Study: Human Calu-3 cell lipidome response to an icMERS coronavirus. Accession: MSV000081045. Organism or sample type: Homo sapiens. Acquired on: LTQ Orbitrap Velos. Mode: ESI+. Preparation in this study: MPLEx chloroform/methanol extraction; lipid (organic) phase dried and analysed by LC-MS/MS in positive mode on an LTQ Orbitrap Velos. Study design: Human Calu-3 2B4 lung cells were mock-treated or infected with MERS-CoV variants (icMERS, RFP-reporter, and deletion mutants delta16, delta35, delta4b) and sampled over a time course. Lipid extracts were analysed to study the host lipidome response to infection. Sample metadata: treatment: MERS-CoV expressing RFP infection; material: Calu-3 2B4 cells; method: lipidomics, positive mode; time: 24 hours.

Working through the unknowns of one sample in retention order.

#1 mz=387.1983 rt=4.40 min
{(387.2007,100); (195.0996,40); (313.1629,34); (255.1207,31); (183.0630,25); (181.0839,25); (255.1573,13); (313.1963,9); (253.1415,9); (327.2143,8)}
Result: Ion C17H32NaO8+, likely [M+Na]+ of C17H32O8; structure open.
Annotated peaks: 387.2007: C17H32NaO8+ precursor; 313.1629: C14H26NaO6+ (C3H6O2 lost); 255.1573: C12H24NaO4+; 255.1207: C11H20NaO5+; 253.1415: C12H22NaO4+; 195.0996: C9H16NaO3+; 183.0630: C7H12NaO4+; 181.0839: C8H14NaO3+

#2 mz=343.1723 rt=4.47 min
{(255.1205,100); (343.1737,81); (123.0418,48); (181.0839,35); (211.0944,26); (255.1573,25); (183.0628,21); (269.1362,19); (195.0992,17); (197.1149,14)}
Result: Mass differences fit C6H10O4 to 197.1149. Candidate ion formulas, none certain: C15H28NaO7+ (87% of fragment height).

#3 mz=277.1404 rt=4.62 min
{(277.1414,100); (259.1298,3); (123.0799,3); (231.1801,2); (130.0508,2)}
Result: Tentative composition C14H22NaO4+.
Annotated peaks: 277.1414: C14H22NaO4+ precursor; 259.1298: C14H20NaO3+ (H2O lost); 123.0799: C8H11O+

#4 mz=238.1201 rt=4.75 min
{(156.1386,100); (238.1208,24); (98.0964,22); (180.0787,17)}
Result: Low-mass fragments fit 156.1386 C9H18NO+, 98.0964 C6H12N+. Candidate ion formulas, none certain: C9H21NO4P+ (91% of fragment height).

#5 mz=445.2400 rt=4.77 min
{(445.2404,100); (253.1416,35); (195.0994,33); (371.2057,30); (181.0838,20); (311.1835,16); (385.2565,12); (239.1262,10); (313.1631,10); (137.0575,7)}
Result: Tentative composition C20H38NaO9+.
Annotated peaks: 445.2404: C20H38NaO9+ precursor; 313.1631: C14H26NaO6+; 311.1835: C15H28NaO5+; 253.1416: C12H22NaO4+; 239.1262: C11H20NaO4+; 195.0994: C9H16NaO3+; 181.0838: C8H14NaO3+; 137.0575: C6H10NaO2+

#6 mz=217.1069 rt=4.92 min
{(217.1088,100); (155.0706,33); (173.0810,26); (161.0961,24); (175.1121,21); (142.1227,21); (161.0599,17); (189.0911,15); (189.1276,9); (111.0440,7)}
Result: Low-mass fragments fit 155.0706 C8H11O3+, 111.0440 C6H7O2+.

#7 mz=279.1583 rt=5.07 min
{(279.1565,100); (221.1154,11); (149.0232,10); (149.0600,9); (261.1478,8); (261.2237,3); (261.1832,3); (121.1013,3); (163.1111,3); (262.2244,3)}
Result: Mass differences fit H2O to 261.1478. Low-mass fragments fit 121.1013 C9H13+.

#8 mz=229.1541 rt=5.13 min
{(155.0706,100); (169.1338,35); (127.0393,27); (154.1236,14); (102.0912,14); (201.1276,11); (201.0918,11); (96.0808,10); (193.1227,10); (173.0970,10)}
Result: The ion is C11H21N2O3+. A better scan would help confirm this.
Annotated peaks: 169.1338: C9H17N2O+ (C2H4O2 lost); 155.0706: C8H11O3+ (C3H10N2 lost); 154.1236: C9H16NO+ (C2H5NO2 lost); 127.0393: C6H7O3+; 102.0912: C5H12NO+; 96.0808: C6H10N+

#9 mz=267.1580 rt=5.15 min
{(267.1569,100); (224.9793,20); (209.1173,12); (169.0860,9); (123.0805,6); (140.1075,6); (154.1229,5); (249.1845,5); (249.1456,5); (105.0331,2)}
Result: Low-mass fragments fit 123.0805 C8H11O+.

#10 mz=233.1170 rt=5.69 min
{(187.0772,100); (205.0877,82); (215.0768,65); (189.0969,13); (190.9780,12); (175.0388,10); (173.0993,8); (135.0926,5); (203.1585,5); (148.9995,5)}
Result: The ion is C14H17O3+. A better scan would help confirm this.

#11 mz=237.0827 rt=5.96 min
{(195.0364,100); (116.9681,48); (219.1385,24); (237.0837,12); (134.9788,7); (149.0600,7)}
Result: Probably not a sample metabolite as such: calcium adduct ion, CaC8H21O3S+.

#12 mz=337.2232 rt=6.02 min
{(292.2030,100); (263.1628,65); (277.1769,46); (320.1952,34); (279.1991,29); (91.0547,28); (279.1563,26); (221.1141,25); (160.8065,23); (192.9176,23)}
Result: Mass differences fit CH3NO to 292.2030. Low-mass fragments fit 91.0547 C7H7+. Often a marker: 91.0547 (benzyl or tropylium); isomers are possible.

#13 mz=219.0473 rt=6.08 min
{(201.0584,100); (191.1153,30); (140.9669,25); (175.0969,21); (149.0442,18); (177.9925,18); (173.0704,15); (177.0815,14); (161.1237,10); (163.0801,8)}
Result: The ion is C12H11O2S+. A better scan would help confirm this. Some main peaks are unassigned, so the spectrum may be mixed.

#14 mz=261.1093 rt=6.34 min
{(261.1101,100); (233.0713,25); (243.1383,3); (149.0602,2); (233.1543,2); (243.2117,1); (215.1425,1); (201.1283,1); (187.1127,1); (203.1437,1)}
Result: Tentative composition C13H18NaO4+. A better scan would help confirm this.

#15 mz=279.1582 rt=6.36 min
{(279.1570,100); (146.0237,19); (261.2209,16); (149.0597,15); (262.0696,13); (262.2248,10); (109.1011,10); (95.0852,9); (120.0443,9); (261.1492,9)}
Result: Tentative composition C16H23O4+.

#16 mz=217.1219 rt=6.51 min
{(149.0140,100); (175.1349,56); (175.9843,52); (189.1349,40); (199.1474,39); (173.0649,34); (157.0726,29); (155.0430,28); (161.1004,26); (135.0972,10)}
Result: The ion is C14H17O2+. A better scan would help confirm this. Some main peaks are unassigned, so the spectrum may be mixed.

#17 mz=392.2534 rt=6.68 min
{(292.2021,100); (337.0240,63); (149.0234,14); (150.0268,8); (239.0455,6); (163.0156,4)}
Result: Tentative composition C21H34N3O4+.
Annotated peaks: 292.2021: C16H26N3O2+; 149.0234: C8H5O3+

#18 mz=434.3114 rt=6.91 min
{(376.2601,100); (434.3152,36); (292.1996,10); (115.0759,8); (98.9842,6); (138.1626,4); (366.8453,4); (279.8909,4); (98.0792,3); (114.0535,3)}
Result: Ion C23H40N5O3+, likely [M+H]+ of C23H39N5O3; structure open. A better scan would help confirm this.
Annotated peaks: 434.3152: C23H40N5O3+ precursor; 376.2601: C21H34N3O3+ (C2H6N2 lost); 115.0759: C6H11O2+

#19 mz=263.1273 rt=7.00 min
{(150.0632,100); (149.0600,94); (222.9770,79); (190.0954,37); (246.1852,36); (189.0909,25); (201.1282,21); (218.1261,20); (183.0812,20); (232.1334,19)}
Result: Ion C15H19O4+, likely [M+H]+ of C15H18O4; structure open.

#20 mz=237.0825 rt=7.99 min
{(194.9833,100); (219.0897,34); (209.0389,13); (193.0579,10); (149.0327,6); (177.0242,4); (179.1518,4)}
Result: Probably not a sample metabolite as such: calcium adduct ion, CaC8H21O3S+. A better scan would help confirm this.

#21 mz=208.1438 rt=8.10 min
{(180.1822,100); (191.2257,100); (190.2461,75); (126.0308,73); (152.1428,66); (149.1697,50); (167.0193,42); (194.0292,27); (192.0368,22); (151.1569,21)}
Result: The ion is C11H18N3O+. A better scan would help confirm this. Some main peaks are unassigned, so the spectrum may be mixed.

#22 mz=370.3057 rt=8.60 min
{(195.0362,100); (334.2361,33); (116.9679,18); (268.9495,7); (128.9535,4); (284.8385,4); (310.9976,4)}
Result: Tentative composition C20H40N3O3+. A better scan would help confirm this. Some main peaks are unassigned, so the spectrum may be mixed.

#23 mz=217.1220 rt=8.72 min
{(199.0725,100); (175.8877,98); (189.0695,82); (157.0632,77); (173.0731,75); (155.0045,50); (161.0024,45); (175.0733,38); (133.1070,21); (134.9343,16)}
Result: The ion is C14H17O2+. A better scan would help confirm this. Some main peaks are unassigned, so the spectrum may be mixed.

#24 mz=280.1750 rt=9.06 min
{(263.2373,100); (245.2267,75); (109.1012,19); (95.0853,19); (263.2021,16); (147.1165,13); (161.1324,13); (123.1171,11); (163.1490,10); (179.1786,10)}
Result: Tentative composition C12H26NO6+. The call may need more than this one scan.

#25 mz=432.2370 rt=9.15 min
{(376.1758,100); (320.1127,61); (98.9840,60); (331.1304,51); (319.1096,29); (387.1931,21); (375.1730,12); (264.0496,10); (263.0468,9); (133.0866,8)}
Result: Tentative composition C24H34NO6+. This ion alone may not settle the call.

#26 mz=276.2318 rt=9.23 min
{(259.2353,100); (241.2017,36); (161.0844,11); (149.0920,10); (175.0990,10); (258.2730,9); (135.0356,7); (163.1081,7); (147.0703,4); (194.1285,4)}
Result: Tentative composition C18H30NO+. Some main peaks are unassigned, so the spectrum may be mixed.

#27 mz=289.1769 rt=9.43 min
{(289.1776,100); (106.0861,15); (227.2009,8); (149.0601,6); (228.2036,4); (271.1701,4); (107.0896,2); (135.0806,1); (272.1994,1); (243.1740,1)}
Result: Tentative composition C16H26NaO3+. This ion alone may not settle the call.

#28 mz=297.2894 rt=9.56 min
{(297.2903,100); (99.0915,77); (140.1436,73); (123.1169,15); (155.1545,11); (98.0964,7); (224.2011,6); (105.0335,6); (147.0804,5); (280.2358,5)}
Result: Ion C18H37N2O+, likely [M+H]+ of C18H36N2O; structure open.
Candidates for C18H36N2O [M+H]+, with the chance of each: N-(2,2,6,6-tetramethylpiperidin-4-yl)nonanamide, CCCCCCCCC(=O)NC1CC(C)(C)NC(C)(C)C1 (0.16); CC1(C)CC(OC2CC(C)(C)NC(C)(C)C2)CC(C)(C)N1 (0.14); CC1(C)CCCC(C)(C)N1N1C(C)(C)CC(O)CC1(C)C (0.10); not listed (0.60)
Annotated peaks: 297.2903: C18H37N2O+ precursor; 224.2011: C14H26NO+ (C4H11N lost); 155.1545: C9H19N2+; 140.1436: C9H18N+; 123.1169: C9H15+; 99.0915: C5H11N2+; 98.0964: C6H12N+

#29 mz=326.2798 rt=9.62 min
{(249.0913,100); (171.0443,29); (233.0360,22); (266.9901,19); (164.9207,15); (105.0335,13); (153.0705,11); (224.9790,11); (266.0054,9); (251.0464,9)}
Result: Unknown.

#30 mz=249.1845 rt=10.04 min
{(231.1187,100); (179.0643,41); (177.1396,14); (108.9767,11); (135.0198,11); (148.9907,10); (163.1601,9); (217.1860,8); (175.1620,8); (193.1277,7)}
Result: The ion is C16H25O2+. A better scan would help confirm this. Some main peaks are unassigned, so the spectrum may be mixed.

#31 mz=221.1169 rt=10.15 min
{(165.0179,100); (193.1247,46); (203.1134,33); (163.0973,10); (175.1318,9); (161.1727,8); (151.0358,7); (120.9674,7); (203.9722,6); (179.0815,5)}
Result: The ion is C13H17O3+. A better scan would help confirm this. Some main peaks are unassigned, so the spectrum may be mixed.

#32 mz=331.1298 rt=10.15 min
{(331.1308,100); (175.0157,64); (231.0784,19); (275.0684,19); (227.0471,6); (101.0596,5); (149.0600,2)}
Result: Tentative composition C15H24O6P+.
Candidates for C15H23O6P [M+H]+, with the chance of each: CCCCOP(=O)(OCC1(CO)COC1)Oc1ccccc1 (in silico) (0.15); not listed (0.85)
Annotated peaks: 331.1308: C15H24O6P+ precursor; 275.0684: C11H16O6P+ (C4H8 lost); 231.0784: C10H16O4P+; 227.0471: C10H12O4P+; 175.0157: C6H8O4P+; 101.0596: C5H9O2+

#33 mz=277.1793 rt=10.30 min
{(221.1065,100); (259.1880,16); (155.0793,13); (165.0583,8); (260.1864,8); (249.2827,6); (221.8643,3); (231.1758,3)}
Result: The ion is C17H25O3+. A better scan would help confirm this. Some main peaks are unassigned, so the spectrum may be mixed.

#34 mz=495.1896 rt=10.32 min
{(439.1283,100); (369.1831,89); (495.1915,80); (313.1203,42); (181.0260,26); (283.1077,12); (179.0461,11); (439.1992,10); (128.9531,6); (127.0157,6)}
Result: Mass differences fit C4H8 to 439.1283.
